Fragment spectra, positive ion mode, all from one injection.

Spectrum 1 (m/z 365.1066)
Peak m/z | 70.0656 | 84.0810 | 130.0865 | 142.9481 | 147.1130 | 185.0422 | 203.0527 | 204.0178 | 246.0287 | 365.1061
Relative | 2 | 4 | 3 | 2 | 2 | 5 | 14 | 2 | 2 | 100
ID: Losses from the precursor: C6H10O5 to 203.0527, C6H12O6 to 185.0422. Fragments with one fitting formula: 84.0810 C5H10N+, 70.0656 C4H8N+. Commonly read as 84.0810 (lysine or pipecolate immonium), though other structures fit. Formula candidates: C19H17N4O2S+ (score 0.32, explains 86%). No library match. Elutes at 17 s.

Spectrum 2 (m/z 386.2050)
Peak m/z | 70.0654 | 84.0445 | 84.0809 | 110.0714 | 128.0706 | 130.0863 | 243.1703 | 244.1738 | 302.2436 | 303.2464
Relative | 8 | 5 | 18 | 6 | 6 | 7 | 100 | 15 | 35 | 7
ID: Fragments with one fitting formula: 84.0809 C5H10N+, 84.0445 C4H6NO+, 70.0654 C4H8N+. Commonly read as 84.0809 (lysine or pipecolate immonium), though other structures fit. Formula: undetermined. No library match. Elutes at 20 s.

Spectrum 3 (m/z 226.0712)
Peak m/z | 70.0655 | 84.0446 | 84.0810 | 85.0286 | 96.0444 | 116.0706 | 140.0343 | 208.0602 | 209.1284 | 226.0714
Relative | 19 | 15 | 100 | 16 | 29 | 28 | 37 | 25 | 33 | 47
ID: Composition C10H12NO5+; not identified further. Elutes at 21 s.

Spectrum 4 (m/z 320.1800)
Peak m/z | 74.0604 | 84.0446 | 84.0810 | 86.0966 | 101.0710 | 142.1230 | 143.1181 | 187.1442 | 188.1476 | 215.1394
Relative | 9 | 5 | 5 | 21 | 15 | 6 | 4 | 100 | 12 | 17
assignment | C3H8NO+ | C4H6NO+ | C5H10N+ | C5H12N+ | C4H9N2O+ | C8H16NO+ | C7H15N2O+ | C9H19N2O2+ | - | C10H19N2O3+
ID: C13H26N3O6+; most likely C13H25N3O6 as [M+H]+. No structure assigned. Class: Polypeptides. Elutes at 24 s.
Chance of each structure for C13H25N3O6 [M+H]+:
6% Thr-Leu-Ser, CC(C)CC(NC(=O)C(N)C(C)O)C(=O)NC(CO)C(=O)O
4% Thr-Ile-Ser, CCC(C)C(NC(=O)C(N)C(C)O)C(=O)NC(CO)C(=O)O
90% not listed

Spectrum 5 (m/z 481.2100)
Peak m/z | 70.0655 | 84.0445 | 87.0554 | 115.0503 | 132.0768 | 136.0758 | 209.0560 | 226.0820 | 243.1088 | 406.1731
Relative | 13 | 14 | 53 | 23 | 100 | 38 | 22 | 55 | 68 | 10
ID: Fragments with one fitting formula: 87.0554 C3H7N2O+, 84.0445 C4H6NO+, 70.0655 C4H8N+. Formula: undetermined. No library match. Elutes at 27 s.

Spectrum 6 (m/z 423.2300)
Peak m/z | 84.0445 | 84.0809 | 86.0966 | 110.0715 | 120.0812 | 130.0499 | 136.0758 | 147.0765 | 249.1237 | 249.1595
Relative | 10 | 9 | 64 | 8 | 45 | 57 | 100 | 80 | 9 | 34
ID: Fragments with one fitting formula: 130.0499 C5H8NO3+, 120.0812 C8H10N+, 86.0966 C5H12N+, 84.0809 C5H10N+, 84.0445 C4H6NO+. Commonly read as 120.0812 (phenylalanine immonium), 86.0966 (leucine or isoleucine immonium), though other structures fit. Formula candidates: C22H35N2O4S+ (score 0.09, explains 91%). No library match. Elutes at 54 s.

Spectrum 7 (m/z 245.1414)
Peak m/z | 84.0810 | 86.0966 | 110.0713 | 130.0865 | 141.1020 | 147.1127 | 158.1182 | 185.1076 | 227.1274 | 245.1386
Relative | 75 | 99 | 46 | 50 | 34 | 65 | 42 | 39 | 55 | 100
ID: Fragments with one fitting formula: 86.0966 C5H12N+, 84.0810 C5H10N+. Commonly read as 86.0966 (leucine or isoleucine immonium), 84.0810 (lysine or pipecolate immonium), though other structures fit. Formula: undetermined. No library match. Elutes at 68 s.

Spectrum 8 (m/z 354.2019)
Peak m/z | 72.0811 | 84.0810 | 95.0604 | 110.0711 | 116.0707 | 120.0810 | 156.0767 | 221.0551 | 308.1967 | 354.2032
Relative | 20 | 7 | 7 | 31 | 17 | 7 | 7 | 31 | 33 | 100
assignment | C4H10N+ | C5H10N+ | C5H7N2+ | C5H8N3+ | C5H10NO2+ | C8H10N+ | C6H10N3O2+ | - | C16H26N3O3+ | C17H28N3O5+ precursor
ID: Tentative composition C17H28N3O5+. A better scan would help confirm this. Elutes at 71 s.

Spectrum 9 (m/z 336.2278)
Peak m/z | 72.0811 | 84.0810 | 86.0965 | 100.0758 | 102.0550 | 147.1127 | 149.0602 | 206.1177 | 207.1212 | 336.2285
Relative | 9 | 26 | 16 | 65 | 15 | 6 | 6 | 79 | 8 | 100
assignment | C4H10N+ | C5H10N+ | C5H12N+ | C5H10NO+ | C4H8NO2+ | C6H15N2O2+ | C9H9O2+ | C12H16NO2+ | - | C18H30N3O3+ precursor
ID: C18H30N3O3+; most likely C18H29N3O3 as [M+H]+. No structure assigned. Elutes at 73 s.
Chance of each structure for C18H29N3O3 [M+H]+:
9% CC(=O)NCCCNCCCCNC(=O)CCc1ccc(O)cc1 (in silico)
7% CC(=O)NCCCCNCCCNC(=O)CCc1ccc(O)cc1 (in silico)
84% not listed

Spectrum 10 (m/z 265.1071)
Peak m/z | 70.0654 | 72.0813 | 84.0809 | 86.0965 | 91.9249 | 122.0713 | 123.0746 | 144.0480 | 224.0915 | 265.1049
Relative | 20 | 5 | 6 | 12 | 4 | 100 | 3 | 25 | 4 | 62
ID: Fragments with one fitting formula: 86.0965 C5H12N+, 84.0809 C5H10N+, 72.0813 C4H10N+, 70.0654 C4H8N+. Commonly read as 70.0654 (proline immonium), though other structures fit. Formula: undetermined. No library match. Elutes at 77 s.

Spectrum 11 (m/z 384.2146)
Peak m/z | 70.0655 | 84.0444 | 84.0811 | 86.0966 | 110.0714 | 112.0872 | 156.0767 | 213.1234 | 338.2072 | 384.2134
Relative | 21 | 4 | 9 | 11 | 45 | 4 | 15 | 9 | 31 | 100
assignment | C4H8N+ | C4H6NO+ | C5H10N+ | C5H12N+ | C5H8N3+ | C5H10N3+ | C6H10N3O2+ | C10H17N2O3+ | C17H28N3O4+ | C18H30N3O6+ precursor
ID: C18H30N3O6+; most likely C18H29N3O6 as [M+H]+. No structure assigned. Elutes at 87 s.
Chance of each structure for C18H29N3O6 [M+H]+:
19% CCCNC(=O)C1OC1C(=O)NC(C(=O)N1CCCC1C(=O)O)C(C)CC
81% not listed

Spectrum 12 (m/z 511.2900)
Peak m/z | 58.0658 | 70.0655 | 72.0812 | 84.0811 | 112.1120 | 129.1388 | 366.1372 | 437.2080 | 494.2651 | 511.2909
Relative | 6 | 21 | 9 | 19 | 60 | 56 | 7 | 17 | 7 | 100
assignment | C3H8N+ | C4H8N+ | C4H10N+ | C5H10N+ | C7H14N+ | C7H17N2+ | - | C25H29N2O5+ | C28H36N3O5+ | C28H39N4O5+ precursor
ID: Tentative composition C28H39N4O5+. Another ion of the same compound would help confirm this. Elutes at 89 s.

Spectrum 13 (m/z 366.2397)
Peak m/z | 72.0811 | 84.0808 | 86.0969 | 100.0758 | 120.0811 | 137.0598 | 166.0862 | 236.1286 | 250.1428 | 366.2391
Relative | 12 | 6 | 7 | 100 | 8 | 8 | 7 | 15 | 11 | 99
assignment | C4H10N+ | C5H10N+ | C5H12N+ | C5H10NO+ | C8H10N+ | C8H9O2+ | C9H12NO2+ | C13H18NO3+ | C14H20NO3+ | C19H32N3O4+ precursor
ID: C19H32N3O4+; most likely C19H31N3O4 as [M+H]+. No structure assigned. Elutes at 91 s.
Chance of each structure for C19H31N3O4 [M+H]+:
19% COc1cc(CCC(=O)NCCCCNCCCNC(C)=O)ccc1O (in silico)
81% not listed

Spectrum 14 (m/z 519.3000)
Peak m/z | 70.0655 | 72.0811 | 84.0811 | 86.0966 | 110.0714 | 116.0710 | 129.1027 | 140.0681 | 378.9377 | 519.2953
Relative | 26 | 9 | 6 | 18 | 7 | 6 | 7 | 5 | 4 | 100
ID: Fragments with one fitting formula: 116.0710 C5H10NO2+, 86.0966 C5H12N+, 84.0811 C5H10N+, 72.0811 C4H10N+, 70.0655 C4H8N+. Commonly read as 86.0966 (leucine or isoleucine immonium), 84.0811 (lysine or pipecolate immonium), 70.0655 (proline immonium), though other structures fit. Formula: undetermined. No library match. Elutes at 104 s.

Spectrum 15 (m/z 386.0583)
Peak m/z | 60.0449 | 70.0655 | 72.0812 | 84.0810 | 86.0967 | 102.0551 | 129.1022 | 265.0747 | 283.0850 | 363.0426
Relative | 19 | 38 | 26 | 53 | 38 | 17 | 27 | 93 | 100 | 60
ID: Fragments with one fitting formula: 102.0551 C4H8NO2+, 86.0967 C5H12N+, 84.0810 C5H10N+, 72.0812 C4H10N+, 70.0655 C4H8N+, 60.0449 C2H6NO+. Commonly read as 86.0967 (leucine or isoleucine immonium), 84.0810 (lysine or pipecolate immonium), 70.0655 (proline immonium), though other structures fit. Formula: undetermined. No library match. Elutes at 109 s.

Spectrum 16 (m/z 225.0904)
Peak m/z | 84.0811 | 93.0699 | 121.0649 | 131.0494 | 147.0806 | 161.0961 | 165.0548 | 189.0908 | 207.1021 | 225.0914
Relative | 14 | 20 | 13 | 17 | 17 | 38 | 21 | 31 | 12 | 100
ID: Fragments with one fitting formula: 93.0699 C7H9+, 84.0811 C5H10N+. Commonly read as 84.0811 (lysine or pipecolate immonium), though other structures fit. Formula: undetermined. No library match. Elutes at 119 s.

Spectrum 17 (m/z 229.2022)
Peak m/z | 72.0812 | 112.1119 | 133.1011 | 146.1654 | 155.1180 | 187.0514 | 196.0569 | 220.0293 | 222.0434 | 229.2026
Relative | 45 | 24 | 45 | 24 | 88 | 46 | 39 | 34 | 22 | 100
assignment | C4H10N+ | C7H14N+ | - | C7H20N3+ | C8H15N2O+ | - | - | - | - | C11H25N4O+ precursor
ID: C11H25N4O+; most likely C11H24N4O as [M+H]+. No structure assigned. A better scan would help confirm this. Elutes at 121 s.
Chance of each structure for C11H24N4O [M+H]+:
14% NCCCNCCCCN1CCCNC1=O (in silico)
3% N-(3-aminopropyl)-N'-(3-isocyanatopropyl)butane-1,4-diamine, NCCCNCCCCNCCCN=C=O
83% not listed

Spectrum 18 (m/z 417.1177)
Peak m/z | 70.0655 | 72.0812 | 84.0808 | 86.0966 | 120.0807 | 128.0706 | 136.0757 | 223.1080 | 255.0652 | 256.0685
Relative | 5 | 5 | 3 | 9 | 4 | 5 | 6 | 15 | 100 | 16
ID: Losses from the precursor: C6H10O5 to 255.0652. Fragments with one fitting formula: 86.0966 C5H12N+, 70.0655 C4H8N+. Formula: undetermined. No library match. Elutes at 133 s.

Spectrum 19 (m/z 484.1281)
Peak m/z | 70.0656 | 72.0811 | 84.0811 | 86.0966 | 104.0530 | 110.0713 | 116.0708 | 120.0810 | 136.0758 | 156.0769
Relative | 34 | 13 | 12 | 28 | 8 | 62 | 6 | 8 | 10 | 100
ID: Fragments with one fitting formula: 120.0810 C8H10N+, 116.0708 C5H10NO2+, 86.0966 C5H12N+, 84.0811 C5H10N+, 72.0811 C4H10N+, 70.0656 C4H8N+. Commonly read as 86.0966 (leucine or isoleucine immonium), 70.0656 (proline immonium), though other structures fit. Formula: undetermined. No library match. Elutes at 136 s.

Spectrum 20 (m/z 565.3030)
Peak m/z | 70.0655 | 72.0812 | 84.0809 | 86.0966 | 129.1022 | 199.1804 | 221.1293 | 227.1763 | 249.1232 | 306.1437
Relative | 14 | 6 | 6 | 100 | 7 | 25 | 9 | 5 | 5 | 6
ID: Fragments with one fitting formula: 86.0966 C5H12N+, 84.0809 C5H10N+, 72.0812 C4H10N+, 70.0655 C4H8N+. Commonly read as 86.0966 (leucine or isoleucine immonium), though other structures fit. Formula: undetermined. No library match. Elutes at 138 s.

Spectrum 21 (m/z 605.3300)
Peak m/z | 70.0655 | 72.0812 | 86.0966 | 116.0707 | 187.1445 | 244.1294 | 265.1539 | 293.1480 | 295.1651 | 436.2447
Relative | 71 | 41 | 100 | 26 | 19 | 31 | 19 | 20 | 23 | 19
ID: Fragments with one fitting formula: 116.0707 C5H10NO2+, 86.0966 C5H12N+, 72.0812 C4H10N+, 70.0655 C4H8N+. Commonly read as 86.0966 (leucine or isoleucine immonium), 70.0655 (proline immonium), though other structures fit. Formula: undetermined. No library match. Elutes at 140 s.

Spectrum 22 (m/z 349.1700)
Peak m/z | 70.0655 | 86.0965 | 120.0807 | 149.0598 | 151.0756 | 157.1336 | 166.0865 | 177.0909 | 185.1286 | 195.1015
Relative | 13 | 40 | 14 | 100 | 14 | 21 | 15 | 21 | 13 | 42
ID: Fragments with one fitting formula: 120.0807 C8H10N+, 86.0965 C5H12N+, 70.0655 C4H8N+. Commonly read as 86.0965 (leucine or isoleucine immonium), though other structures fit. Formula: undetermined. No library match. Elutes at 147 s.

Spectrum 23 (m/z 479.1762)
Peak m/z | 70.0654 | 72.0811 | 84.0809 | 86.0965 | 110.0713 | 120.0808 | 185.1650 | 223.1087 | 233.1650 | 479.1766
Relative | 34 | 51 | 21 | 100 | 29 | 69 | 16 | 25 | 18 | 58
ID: Fragments with one fitting formula: 120.0808 C8H10N+, 86.0965 C5H12N+, 84.0809 C5H10N+, 72.0811 C4H10N+, 70.0654 C4H8N+. Commonly read as 120.0808 (phenylalanine immonium), 86.0965 (leucine or isoleucine immonium), 84.0809 (lysine or pipecolate immonium), though other structures fit. Formula: undetermined. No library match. Elutes at 149 s.

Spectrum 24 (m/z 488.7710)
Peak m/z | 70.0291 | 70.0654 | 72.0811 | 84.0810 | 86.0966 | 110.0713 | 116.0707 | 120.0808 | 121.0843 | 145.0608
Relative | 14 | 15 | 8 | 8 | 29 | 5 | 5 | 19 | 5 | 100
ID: Fragments with one fitting formula: 120.0808 C8H10N+, 86.0966 C5H12N+, 84.0810 C5H10N+, 72.0811 C4H10N+, 70.0654 C4H8N+, 70.0291 C3H4NO+. Commonly read as 120.0808 (phenylalanine immonium), 86.0966 (leucine or isoleucine immonium), 70.0654 (proline immonium), though other structures fit. Formula: undetermined. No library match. Elutes at 150 s.

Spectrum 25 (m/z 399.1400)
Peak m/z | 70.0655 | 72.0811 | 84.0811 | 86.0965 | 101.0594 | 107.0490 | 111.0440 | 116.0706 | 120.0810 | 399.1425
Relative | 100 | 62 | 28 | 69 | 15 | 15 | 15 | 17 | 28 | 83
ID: Fragments with one fitting formula: 120.0810 C8H10N+, 116.0706 C5H10NO2+, 86.0965 C5H12N+, 84.0811 C5H10N+, 72.0811 C4H10N+, 70.0655 C4H8N+. Commonly read as 120.0810 (phenylalanine immonium), 86.0965 (leucine or isoleucine immonium), 84.0811 (lysine or pipecolate immonium), though other structures fit. Formula: undetermined. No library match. Elutes at 153 s.

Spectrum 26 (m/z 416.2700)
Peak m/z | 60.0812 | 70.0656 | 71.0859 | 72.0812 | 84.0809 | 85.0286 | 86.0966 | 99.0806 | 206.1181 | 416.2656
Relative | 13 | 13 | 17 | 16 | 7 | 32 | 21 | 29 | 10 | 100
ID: Fragments with one fitting formula: 86.0966 C5H12N+, 85.0286 C4H5O2+, 84.0809 C5H10N+, 72.0812 C4H10N+, 71.0859 C5H11+, 70.0656 C4H8N+, 60.0812 C3H10N+. Commonly read as 86.0966 (leucine or isoleucine immonium), 85.0286 (the acylcarnitine marker), 84.0809 (lysine or pipecolate immonium), though other structures fit. Formula: undetermined. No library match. Elutes at 157 s.

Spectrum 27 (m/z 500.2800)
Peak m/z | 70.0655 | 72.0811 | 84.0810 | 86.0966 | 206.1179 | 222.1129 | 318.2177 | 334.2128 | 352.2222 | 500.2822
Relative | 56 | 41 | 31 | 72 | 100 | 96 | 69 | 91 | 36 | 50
assignment | C4H8N+ | C4H10N+ | C5H10N+ | C5H12N+ | C12H16NO2+ | C12H16NO3+ | C18H28N3O2+ | C18H28N3O3+ | C18H30N3O4+ | -
ID: C27H38N3O6+; most likely C27H37N3O6 as [M+H]+. No structure assigned. Elutes at 159 s.
Chance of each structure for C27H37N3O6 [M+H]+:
11% CC(=O)NCCCCN(CCCNC(=O)CCc1ccc(O)cc1)C(=O)CCc1ccc(O)c(O)c1 (in silico)
3% CC(=O)NCCCCN(CCCNC(=O)CCc1ccc(O)c(O)c1)C(=O)CCc1ccc(O)cc1 (in silico)
86% not listed

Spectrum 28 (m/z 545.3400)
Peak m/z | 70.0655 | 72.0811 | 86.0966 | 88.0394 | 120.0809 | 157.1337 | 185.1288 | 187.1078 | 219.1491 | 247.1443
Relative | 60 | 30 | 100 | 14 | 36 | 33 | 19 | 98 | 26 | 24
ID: Fragments with one fitting formula: 120.0809 C8H10N+, 88.0394 C3H6NO2+, 86.0966 C5H12N+, 72.0811 C4H10N+, 70.0655 C4H8N+. Commonly read as 120.0809 (phenylalanine immonium), 70.0655 (proline immonium), though other structures fit. Formula: undetermined. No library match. Elutes at 160 s.

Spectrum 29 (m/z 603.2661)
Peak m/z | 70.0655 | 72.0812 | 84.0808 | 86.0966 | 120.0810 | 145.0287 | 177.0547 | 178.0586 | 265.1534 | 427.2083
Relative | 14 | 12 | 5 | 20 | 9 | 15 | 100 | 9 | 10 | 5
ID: Fragments with one fitting formula: 120.0810 C8H10N+, 86.0966 C5H12N+, 72.0812 C4H10N+, 70.0655 C4H8N+. Commonly read as 86.0966 (leucine or isoleucine immonium), though other structures fit. Formula: undetermined. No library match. Elutes at 162 s.

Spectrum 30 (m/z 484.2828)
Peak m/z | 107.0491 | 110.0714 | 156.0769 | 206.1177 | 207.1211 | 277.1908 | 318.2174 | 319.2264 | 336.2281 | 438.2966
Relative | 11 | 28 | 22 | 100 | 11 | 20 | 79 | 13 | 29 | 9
assignment | C7H7O+ | C5H8N3+ | C6H10N3O2+ | C12H16NO2+ | - | C16H25N2O2+ | C18H28N3O2+ | C20H31O3+ | C18H30N3O3+ | -
ID: Tentative composition C27H38N3O5+. Another ion of the same compound would help confirm this. Elutes at 170 s.

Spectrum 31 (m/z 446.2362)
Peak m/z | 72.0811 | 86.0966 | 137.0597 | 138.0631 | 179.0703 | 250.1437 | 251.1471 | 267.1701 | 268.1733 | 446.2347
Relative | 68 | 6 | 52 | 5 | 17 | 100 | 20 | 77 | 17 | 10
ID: Fragments with one fitting formula: 86.0966 C5H12N+, 72.0811 C4H10N+. Formula: undetermined. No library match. Elutes at 172 s.

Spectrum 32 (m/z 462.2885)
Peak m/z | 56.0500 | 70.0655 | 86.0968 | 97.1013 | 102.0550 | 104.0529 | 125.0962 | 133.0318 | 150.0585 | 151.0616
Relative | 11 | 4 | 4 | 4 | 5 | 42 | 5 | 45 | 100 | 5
assignment | C3H6N+ | - | C5H12N+ | C7H13+ | C4H8NO2+ | C4H10NS+ | C8H13O+ | C5H9O2S+ | C5H12NO2S+ | -
ID: Tentative composition C23H44NO6S+. Elutes at 178 s.

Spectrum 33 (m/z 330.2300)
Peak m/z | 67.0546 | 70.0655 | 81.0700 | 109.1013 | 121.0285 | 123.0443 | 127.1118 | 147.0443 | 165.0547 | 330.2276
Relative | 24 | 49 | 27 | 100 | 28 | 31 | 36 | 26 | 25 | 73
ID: Fragments with one fitting formula: 109.1013 C8H13+, 81.0700 C6H9+, 70.0655 C4H8N+, 67.0546 C5H7+. Commonly read as 70.0655 (proline immonium), though other structures fit. Formula candidates: C16H33N3O2P+ (score 0.15, explains 90%). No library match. Elutes at 178 s.

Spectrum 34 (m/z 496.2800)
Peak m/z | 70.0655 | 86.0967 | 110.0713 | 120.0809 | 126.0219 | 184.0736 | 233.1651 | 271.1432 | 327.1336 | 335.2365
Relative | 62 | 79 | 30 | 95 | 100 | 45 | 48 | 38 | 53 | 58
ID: Fragments with one fitting formula: 120.0809 C8H10N+, 86.0967 C5H12N+, 70.0655 C4H8N+. Commonly read as 120.0809 (phenylalanine immonium), 70.0655 (proline immonium), though other structures fit. Formula candidates: C28H38N3O5+ (score 0.19, explains 88%). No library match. Elutes at 182 s.

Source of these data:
Source: Mus musculus
Acquired on: Q Exactive
Preparation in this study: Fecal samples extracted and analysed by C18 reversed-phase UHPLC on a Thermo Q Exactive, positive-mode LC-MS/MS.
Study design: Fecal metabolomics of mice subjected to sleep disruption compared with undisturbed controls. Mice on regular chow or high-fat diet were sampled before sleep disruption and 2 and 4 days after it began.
Sample: time: day 2 of sleep disruption; strain: C57BL/6N; method: C18 RP UHPLC, Q Exactive, positive mode; treatment: sleep disruption; medium: regular chow diet; latitude and longitude as deposited: 42.06 N, 87.67 W; material: feces
Dataset: ONR MouseStudy
Keywords: Sleep Disruption
